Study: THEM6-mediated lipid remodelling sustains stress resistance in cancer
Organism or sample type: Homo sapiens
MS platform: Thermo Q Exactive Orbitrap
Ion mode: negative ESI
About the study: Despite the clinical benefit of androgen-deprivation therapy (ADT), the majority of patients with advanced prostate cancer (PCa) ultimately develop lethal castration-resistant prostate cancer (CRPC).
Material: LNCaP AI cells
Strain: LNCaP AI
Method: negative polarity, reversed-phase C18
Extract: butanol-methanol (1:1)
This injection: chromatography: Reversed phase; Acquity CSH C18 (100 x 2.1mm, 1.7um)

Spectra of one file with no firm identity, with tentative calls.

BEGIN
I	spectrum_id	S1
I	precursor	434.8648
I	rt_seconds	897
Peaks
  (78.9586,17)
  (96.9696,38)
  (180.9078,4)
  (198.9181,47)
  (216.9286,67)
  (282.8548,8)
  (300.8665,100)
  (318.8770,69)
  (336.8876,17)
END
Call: Reads as inorganic or metal-containing ion. (p = 0.80)

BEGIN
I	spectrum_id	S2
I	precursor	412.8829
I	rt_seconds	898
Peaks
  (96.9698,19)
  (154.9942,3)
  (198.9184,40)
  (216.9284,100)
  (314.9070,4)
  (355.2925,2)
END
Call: Reads as inorganic or metal-containing ion. (p = 0.80)

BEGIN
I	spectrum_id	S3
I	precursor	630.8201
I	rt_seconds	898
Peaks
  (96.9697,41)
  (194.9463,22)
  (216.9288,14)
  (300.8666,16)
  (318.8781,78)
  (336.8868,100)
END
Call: Reads as inorganic or metal-containing ion. (p = 0.80)

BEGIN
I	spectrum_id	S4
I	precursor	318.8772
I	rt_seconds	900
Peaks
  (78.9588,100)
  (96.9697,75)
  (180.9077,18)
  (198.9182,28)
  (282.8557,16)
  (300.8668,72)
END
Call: Reads as inorganic or metal-containing ion. (p = 0.80)

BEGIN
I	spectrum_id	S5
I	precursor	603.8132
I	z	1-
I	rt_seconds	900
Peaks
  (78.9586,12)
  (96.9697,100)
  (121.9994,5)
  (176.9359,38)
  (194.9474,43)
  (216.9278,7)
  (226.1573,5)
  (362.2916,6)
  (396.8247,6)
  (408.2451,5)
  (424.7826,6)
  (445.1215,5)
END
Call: Reads as inorganic or metal-containing ion. (p = 0.80)

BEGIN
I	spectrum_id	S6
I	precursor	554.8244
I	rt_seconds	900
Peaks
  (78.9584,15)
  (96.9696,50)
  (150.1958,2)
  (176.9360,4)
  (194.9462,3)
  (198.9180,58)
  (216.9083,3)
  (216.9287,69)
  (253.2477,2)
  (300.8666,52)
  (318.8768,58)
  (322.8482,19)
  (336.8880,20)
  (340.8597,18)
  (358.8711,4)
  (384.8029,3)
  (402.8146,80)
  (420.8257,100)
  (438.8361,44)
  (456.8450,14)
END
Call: Reads as inorganic or metal-containing ion. (p = 0.80)

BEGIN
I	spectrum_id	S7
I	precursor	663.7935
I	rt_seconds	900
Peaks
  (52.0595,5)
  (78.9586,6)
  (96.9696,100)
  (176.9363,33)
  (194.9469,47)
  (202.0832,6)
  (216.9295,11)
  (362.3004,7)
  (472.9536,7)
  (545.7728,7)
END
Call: Reads as inorganic or metal-containing ion. (p = 0.80)

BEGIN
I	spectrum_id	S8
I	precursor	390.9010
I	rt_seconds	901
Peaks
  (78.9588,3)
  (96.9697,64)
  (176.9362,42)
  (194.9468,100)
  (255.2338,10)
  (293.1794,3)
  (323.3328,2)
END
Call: Reads as inorganic or metal-containing ion. (p = 0.80)

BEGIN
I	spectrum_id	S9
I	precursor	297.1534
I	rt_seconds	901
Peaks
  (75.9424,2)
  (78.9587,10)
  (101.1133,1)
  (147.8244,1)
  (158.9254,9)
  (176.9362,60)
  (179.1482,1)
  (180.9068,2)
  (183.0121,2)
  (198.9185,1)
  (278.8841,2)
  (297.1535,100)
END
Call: Reads as inorganic or metal-containing ion. (p = 0.80)

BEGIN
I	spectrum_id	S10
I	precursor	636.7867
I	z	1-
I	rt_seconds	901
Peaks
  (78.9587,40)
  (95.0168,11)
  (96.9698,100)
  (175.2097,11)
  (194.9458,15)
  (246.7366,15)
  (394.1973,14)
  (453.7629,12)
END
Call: Reads as inorganic or metal-containing ion. (p = 0.80)

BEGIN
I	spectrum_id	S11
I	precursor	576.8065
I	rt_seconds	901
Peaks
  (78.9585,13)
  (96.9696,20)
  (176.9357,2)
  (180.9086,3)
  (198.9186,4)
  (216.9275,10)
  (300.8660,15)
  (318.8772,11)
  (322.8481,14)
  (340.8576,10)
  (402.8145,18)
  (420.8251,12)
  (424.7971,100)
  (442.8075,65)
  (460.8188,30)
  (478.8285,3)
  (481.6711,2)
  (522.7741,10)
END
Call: Reads as inorganic or metal-containing ion. (p = 0.80)

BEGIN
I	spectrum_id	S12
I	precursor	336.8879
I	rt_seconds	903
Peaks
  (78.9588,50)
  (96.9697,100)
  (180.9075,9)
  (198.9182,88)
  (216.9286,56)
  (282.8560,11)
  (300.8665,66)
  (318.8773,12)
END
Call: Reads as inorganic or metal-containing ion. (p = 0.80)

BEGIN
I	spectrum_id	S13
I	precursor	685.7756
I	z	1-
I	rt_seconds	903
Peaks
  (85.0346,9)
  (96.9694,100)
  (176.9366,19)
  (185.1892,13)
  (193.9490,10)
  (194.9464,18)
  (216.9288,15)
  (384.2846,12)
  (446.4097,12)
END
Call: Reads as inorganic or metal-containing ion. A better scan would help confirm this. (p = 0.78)

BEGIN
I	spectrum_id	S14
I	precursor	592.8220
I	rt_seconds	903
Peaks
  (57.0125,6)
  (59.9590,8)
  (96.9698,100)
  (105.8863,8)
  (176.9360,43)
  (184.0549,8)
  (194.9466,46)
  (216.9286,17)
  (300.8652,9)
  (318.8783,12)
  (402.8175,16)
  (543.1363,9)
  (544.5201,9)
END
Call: Reads as inorganic or metal-containing ion. (p = 0.80)

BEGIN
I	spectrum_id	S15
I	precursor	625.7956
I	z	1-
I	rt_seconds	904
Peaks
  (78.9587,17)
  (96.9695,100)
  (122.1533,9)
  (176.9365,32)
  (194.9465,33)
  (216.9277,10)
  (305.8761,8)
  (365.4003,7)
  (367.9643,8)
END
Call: Reads as inorganic or metal-containing ion. (p = 0.80)

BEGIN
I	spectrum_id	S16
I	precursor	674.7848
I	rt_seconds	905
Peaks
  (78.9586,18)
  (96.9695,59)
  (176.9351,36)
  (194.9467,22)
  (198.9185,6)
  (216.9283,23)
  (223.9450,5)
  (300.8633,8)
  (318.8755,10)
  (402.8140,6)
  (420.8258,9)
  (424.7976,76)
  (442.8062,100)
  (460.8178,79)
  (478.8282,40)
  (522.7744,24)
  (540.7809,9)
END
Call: Reads as inorganic or metal-containing ion. (p = 0.80)

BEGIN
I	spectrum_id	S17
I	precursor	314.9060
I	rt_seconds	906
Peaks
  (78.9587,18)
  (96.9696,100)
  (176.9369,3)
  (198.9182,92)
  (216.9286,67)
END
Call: Reads as inorganic or metal-containing ion. (p = 0.80)

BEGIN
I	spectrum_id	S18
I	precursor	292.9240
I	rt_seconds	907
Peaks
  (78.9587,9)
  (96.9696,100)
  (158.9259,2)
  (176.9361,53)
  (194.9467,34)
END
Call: Reads as inorganic or metal-containing ion. (p = 0.80)

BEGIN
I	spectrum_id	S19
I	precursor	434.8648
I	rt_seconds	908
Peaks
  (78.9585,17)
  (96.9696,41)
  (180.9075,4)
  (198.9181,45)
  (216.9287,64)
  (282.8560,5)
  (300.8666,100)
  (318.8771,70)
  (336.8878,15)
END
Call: Reads as inorganic or metal-containing ion. (p = 0.80)
